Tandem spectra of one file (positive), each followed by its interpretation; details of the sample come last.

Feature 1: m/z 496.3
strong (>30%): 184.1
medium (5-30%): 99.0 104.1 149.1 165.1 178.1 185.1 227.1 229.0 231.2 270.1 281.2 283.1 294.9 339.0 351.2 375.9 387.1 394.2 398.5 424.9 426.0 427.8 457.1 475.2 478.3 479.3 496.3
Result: Best ion formula, uncertain: C24H51NO7P+. A better scan would help confirm this. tR 6.3 min.

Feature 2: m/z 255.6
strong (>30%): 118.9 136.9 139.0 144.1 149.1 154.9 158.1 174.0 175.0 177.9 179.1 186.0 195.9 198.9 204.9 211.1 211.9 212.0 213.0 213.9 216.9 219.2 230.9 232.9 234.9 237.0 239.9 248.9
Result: Reads as inorganic or metal-containing ion. tR 6.2 min.

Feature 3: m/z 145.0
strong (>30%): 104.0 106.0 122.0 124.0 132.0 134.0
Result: Reads as inorganic or metal-containing ion. tR 7.9 min.

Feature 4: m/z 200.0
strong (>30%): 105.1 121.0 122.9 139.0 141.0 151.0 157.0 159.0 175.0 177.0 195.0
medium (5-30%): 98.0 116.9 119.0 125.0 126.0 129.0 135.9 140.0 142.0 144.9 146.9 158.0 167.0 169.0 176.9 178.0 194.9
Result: Reads as inorganic or metal-containing ion. tR 6.3 min.

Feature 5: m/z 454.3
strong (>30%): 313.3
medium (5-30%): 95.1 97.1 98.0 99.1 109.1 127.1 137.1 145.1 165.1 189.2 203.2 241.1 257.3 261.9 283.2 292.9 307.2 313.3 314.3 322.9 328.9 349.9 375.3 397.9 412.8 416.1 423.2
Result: Best ion formula, uncertain: C21H45NO7P+. A better scan would help confirm this. tR 6.1 min.

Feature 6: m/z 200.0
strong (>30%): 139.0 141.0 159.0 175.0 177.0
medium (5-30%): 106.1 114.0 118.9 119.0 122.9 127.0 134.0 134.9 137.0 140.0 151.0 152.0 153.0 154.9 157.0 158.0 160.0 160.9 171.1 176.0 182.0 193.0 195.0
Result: Reads as inorganic or metal-containing ion. tR 7.6 min.

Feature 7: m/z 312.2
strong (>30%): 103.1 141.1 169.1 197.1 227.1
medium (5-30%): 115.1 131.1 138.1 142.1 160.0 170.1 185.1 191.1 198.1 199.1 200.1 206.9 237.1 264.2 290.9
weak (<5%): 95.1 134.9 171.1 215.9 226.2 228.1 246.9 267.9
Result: Best ion formula, uncertain: C16H26NO3S+. tR 5.9 min.

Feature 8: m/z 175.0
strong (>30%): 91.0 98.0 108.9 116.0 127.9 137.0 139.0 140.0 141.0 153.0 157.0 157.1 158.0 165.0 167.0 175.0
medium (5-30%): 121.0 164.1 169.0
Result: Reads as inorganic or metal-containing ion. tR 6.3 min.

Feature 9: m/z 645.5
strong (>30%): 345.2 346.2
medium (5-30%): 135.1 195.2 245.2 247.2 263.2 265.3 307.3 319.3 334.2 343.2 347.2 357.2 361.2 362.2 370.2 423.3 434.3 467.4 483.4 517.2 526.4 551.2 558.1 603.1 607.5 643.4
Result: Best ion formula, uncertain: C40H69O6+. tR 7.0 min.

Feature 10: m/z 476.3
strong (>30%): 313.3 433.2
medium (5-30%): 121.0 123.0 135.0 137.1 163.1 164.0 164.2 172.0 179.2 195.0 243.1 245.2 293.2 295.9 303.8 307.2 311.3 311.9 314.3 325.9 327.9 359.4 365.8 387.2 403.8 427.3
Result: Best ion formula, uncertain: C21H44NNaO7P+. Another ion of the same compound would help confirm this. tR 6.1 min.

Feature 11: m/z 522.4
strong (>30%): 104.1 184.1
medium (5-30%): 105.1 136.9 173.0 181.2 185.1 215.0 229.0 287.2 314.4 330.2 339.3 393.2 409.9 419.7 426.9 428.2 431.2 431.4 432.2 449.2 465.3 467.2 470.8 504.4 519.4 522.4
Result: Best ion formula, uncertain: C26H53NO7P+. tR 6.4 min.

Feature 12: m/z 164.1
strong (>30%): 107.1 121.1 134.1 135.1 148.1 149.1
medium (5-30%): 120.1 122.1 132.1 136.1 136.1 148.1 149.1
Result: C11H18N+; most likely C11H17N as [M+H]+. No structure assigned. tR 8.5 min.

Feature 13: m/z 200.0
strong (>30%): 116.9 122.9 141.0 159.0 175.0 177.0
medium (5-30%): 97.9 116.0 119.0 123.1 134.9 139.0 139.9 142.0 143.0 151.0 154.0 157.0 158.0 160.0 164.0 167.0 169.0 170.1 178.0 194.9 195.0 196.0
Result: Reads as inorganic or metal-containing ion. tR 5.9 min.

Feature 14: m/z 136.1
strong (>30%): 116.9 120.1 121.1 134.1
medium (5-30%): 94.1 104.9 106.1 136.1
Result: Best ion formula, uncertain: C9H14N+. A better scan would help confirm this. tR 7.1 min.

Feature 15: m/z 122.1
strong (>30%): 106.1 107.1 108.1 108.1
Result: [M+H]+ of C8H11N; best candidate, uncertain: N,N-Dimethylaniline, CN(C)c1ccccc1. tR 7.4 min.

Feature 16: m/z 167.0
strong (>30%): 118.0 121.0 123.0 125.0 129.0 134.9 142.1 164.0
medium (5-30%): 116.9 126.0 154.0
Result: Reads as inorganic or metal-containing ion. tR 6.0 min.

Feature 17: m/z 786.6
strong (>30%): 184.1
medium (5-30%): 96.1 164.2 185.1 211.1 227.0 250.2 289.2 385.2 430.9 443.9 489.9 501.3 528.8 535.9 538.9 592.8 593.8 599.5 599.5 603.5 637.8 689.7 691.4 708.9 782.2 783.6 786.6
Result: Best ion formula, uncertain: C44H85NO8P+. Class: Glycerophospholipids. tR 8.5 min.

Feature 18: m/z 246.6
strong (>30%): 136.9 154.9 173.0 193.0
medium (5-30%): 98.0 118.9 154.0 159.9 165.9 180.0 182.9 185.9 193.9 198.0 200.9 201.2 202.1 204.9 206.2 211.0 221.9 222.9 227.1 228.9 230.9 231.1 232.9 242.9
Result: Reads as inorganic or metal-containing ion. tR 6.2 min.

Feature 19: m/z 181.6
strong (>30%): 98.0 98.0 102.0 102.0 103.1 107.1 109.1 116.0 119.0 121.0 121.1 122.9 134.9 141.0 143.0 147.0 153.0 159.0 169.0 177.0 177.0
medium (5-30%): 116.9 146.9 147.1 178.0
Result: Reads as inorganic or metal-containing ion. tR 7.5 min.
